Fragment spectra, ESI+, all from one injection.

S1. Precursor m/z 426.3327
100.0760 -> I=0.04 / 100.1124 -> I=0.08 C6H14N+ / 111.0443 -> I=0.09 C6H7O2+ / 128.0707 -> I=0.22 C6H10NO2+ / 182.1539 -> I=0.11 C11H20NO+ / 210.1488 -> I=1.00 C12H20NO2+ / 225.1959 -> I=0.21 C13H25N2O+ / 256.1905 -> I=0.71 C14H26NO3+
Result: Ion formula probably C23H44N3O4+. Confidence 0.82. Retention time: 6.6 min.

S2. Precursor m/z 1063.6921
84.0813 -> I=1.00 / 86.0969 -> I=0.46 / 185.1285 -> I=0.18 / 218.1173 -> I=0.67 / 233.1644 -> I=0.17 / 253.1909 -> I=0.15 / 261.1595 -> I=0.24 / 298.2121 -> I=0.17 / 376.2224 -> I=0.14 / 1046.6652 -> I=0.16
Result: Mass differences fit NH3 to 1046.6652. Low-mass fragments fit 86.0969 C5H12N+, 84.0813 C5H10N+. Possible markers: 86.0969 (leucine or isoleucine immonium), 84.0813 (lysine or pipecolate immonium). Retention time: 6.6 min.

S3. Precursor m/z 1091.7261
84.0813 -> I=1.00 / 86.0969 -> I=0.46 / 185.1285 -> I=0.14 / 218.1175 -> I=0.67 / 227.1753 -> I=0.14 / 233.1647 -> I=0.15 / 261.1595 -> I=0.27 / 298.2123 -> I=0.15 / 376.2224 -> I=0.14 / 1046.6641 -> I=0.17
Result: Low-mass fragments fit 86.0969 C5H12N+, 84.0813 C5H10N+. Possible markers: 86.0969 (leucine or isoleucine immonium), 84.0813 (lysine or pipecolate immonium). Retention time: 6.6 min.

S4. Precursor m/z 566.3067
95.0860 -> I=0.10 C7H11+ / 136.0393 -> I=0.54 C7H6NO2+ (piece *c1cccc(NC=O)c1O) / 137.1324 -> I=0.13 C10H17+ / 164.0341 -> I=1.00 C8H6NO3+ (piece *C(=O)c1cccc(NC=O)c1O) / 182.0447 -> I=0.20 C8H8NO4+ / 183.1379 -> I=0.47 C11H19O2+ / 219.0762 -> I=0.48 C11H11N2O3+ / 247.0711 -> I=0.48 C12H11N2O4+ / 265.0826 -> I=0.26 C12H13N2O5+ / 285.2057 -> I=0.13 C16H29O4+
Result: Likely Antimycin A, CCCCCCC1C(=O)OC(C)C(NC(=O)c2cccc(NC=O)c2O)C(=O)OC(C)C1OC(=O)CC(C)C (C28H40N2O9, [M+NH4]+). Confidence 0.77. Retention time: 6.6 min.
Possible structures for C28H40N2O9 [M+NH4]+ (probability): Antimycin A, CCCCCCC1C(=O)OC(C)C(NC(=O)c2cccc(NC=O)c2O)C(=O)OC(C)C1OC(=O)CC(C)C, p=77%; Antimycin A1a, CCCCCCC1C(=O)OC(C)C(NC(=O)c2cccc(NC=O)c2O)C(=O)OC(C)C1OC(=O)C(C)CC, p=7%; none of these, p=16%

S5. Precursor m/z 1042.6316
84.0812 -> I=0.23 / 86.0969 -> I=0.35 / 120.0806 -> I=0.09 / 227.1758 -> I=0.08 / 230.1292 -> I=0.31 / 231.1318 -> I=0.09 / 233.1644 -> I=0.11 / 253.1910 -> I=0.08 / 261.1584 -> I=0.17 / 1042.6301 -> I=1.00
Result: Low-mass fragments fit 120.0806 C8H10N+, 86.0969 C5H12N+, 84.0812 C5H10N+. Possible markers: 120.0806 (phenylalanine immonium), 86.0969 (leucine or isoleucine immonium), 84.0812 (lysine or pipecolate immonium). Retention time: 6.7 min.

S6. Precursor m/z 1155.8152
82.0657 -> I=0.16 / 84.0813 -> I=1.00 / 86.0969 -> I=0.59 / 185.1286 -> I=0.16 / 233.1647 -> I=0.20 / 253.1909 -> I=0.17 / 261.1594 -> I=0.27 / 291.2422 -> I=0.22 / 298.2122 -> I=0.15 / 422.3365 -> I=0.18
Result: Low-mass fragments fit 86.0969 C5H12N+, 84.0813 C5H10N+, 82.0657 C5H8N+. Possible markers: 86.0969 (leucine or isoleucine immonium), 84.0813 (lysine or pipecolate immonium). Retention time: 6.7 min.

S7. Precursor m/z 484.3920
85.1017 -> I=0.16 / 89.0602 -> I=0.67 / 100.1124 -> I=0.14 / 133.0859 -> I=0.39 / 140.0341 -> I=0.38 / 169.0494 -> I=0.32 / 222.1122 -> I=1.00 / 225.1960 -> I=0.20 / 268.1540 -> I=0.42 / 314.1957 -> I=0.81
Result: Low-mass fragments fit 140.0341 C6H6NO3+, 133.0859 C6H13O3+, 100.1124 C6H14N+, 89.0602 C4H9O2+, 85.1017 C6H13+. Possible markers: 133.0859 (polyethylene glycol unit), 89.0602 (polyethylene glycol unit). Retention time: 6.7 min.

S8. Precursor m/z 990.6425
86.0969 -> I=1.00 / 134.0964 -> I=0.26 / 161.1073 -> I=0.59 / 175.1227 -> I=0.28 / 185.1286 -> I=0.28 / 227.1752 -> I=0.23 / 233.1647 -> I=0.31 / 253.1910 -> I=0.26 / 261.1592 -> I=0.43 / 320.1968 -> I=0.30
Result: Low-mass fragments fit 161.1073 C10H13N2+, 134.0964 C9H12N+, 86.0969 C5H12N+. Possible markers: 86.0969 (leucine or isoleucine immonium). Retention time: 6.7 min.

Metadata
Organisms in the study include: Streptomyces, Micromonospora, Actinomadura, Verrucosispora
Acquired on: Q Exactive
Preparation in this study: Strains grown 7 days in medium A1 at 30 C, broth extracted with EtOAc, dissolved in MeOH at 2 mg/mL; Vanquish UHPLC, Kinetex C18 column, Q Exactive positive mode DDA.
Sample: strain: PTE-040; medium: medium A1; time: 7 days; extract: ethyl acetate; method: Q Exactive, C18, positive mode; material: bacterial culture crude extract
Title: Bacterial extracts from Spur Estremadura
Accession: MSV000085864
